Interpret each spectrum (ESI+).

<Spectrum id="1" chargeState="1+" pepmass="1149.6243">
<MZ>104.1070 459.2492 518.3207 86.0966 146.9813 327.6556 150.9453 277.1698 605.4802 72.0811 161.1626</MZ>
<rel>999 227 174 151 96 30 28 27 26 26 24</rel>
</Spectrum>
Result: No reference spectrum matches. Formula: undetermined. By mass alone: 104.1070 C5H14NO+, 86.0966 C5H12N+. Possible markers: 104.1070 (choline), 86.0966 (leucine or isoleucine immonium). Retention 386 s.

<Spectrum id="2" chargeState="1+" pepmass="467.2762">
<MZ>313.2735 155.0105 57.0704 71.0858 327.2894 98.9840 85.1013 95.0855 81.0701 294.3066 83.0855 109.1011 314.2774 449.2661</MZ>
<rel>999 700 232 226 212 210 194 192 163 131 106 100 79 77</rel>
<ion>"C19H37O3+ (C3H7O5P lost)" "C3H8O5P+" "C4H9+" "C5H11+" "C20H39O3+ (C2H5O5P lost)" "H4O4P+" "C6H13+" "C7H11+" "C6H9+" "" "C6H11+" "C8H13+" "" "C22H42O7P+ (H2O lost)"</ion>
</Spectrum>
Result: Ion formula probably C22H44O8P+. Retention 387 s.

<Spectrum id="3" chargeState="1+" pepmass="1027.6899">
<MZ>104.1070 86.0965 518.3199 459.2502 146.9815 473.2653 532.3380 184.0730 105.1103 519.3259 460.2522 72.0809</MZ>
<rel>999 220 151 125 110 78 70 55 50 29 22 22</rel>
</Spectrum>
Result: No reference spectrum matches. Formula: undetermined. By mass alone: 104.1070 C5H14NO+, 86.0965 C5H12N+. Possible markers: 104.1070 (choline). Retention 388 s.

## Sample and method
Sample origin: Mus musculus
Instrument: Q Exactive
Preparation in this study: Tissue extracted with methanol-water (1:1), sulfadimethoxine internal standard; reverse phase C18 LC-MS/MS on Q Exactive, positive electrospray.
This injection: method: reverse phase C18, positive ESI, Q Exactive; material: duodenum; extract: methanol-water (1:1)
Study: ABX 3D Mouse Plates 1-16
